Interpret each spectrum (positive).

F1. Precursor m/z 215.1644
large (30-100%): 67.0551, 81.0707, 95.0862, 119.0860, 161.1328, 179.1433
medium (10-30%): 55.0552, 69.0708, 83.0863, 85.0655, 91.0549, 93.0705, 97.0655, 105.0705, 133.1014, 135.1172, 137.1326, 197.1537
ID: Likely formula C12H22O3 ([M+H]+, ion C12H23O3+). Estimated probability 0.86. Energy setting: 27.5.

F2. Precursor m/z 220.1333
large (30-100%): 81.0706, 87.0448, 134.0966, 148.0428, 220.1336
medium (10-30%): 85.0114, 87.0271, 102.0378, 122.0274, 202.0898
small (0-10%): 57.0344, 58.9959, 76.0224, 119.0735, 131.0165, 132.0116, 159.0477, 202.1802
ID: Likely formula C13H17NO2 ([M+H]+, ion C13H18NO2+). Estimated probability 0.84. Energy setting: 27.5.

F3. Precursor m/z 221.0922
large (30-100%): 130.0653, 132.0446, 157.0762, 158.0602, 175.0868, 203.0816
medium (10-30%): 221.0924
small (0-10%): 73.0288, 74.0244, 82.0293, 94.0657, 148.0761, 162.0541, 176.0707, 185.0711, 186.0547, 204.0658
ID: Assigned ions: 203.0816 C11H11N2O2+, 175.0868 C10H11N2O+, 158.0602 C10H8NO+, 157.0762 C10H9N2+, 132.0446 C8H6NO+, 130.0653 C9H8N+. Tentatively Oxindolylalanine, NC(CC1C(=O)Nc2ccccc21)C(=O)O (C11H12N2O3, [M+H]+). Class: Indoles and derivatives. Estimated probability 0.64. Energy setting: 27.5.
Ranked candidates for C11H12N2O3 [M+H]+: Oxindolylalanine, NC(CC1C(=O)Nc2ccccc21)C(=O)O (0.64) | O=C(O)C1CC2c3ccccc3NOC2N1 (0.04) | 2-(3-amino-2-oxo-3,4-dihydro-1H-quinolin-4-yl)acetic acid, NC1C(=O)Nc2ccccc2C1CC(=O)O (0.04) | O=C(O)C1CC2(O)c3ccccc3NC2N1 (0.03) | not listed (0.25)

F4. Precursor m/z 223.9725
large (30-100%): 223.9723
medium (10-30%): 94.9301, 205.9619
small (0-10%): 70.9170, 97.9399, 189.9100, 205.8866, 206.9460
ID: Likely inorganic or metal-containing ion. Estimated probability 0.65. Energy setting: 27.5.

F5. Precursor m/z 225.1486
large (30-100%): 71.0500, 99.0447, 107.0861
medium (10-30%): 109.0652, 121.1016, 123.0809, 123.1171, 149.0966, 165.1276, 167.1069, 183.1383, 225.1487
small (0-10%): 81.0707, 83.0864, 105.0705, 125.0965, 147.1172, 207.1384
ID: Likely formula C13H20O3 ([M+H]+, ion C13H21O3+). Estimated probability 0.84. Energy setting: 27.5.

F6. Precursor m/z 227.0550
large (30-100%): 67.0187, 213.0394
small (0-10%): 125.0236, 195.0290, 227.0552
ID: Likely formula C10H10O6 ([M+H]+, ion C10H11O6+). Estimated probability 0.89. Energy setting: 27.5.
Ranked candidates for C10H10O6 [M+H]+: dimethyl 2,5-dihydroxybenzene-1,3-dicarboxylate, COC(=O)c1cc(O)cc(C(=O)OC)c1O (0.28) | methyl 3-formyl-2,6-dihydroxy-4-methoxybenzoate, COC(=O)c1c(O)cc(OC)c(C=O)c1O (0.09) | COC(=O)c1c(C)cc(=O)c(O)c(O)c1O (0.09) | not listed (0.54)

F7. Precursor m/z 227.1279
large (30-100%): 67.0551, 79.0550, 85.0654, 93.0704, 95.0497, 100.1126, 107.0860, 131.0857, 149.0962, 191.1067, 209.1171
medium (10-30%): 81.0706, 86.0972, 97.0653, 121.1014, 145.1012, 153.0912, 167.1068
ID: Losses from the precursor: H2O to 209.1171, 2 H2O to 191.1067, C2H4O2 to 167.1068, C6H10O4 to 81.0706. Low-mass fragments fit 149.0962 C10H13O+, 121.1014 C9H13+, 107.0860 C8H11+, 95.0497 C6H7O+, 93.0704 C7H9+, 85.0654 C5H9O+, 81.0706 C6H9+, 79.0550 C6H7+. Energy setting: 27.5.

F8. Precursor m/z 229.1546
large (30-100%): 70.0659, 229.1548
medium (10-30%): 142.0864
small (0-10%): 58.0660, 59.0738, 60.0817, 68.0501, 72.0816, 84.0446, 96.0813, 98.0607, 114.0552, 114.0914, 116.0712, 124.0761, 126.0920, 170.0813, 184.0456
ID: Tentatively Tmap, CC(C(=O)N1CCCC1C(=O)[O-])[N+](C)(C)C (C11H21N2O3, [M]+). Class: Carboxylic acids and derivatives. Estimated probability 0.70. Energy setting: 27.5.
Ranked candidates for C11H20N2O3 [M]+: Tmap, CC(C(=O)N1CCCC1C(=O)[O-])[N+](C)(C)C (0.70) | not listed (0.30)

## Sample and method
Study organism: Pleuropterus multiflorus
Instrument: Q Exactive
Title: Reference metabolome of Pleuropterus multiflorus, several tissues, redundant spectra removed
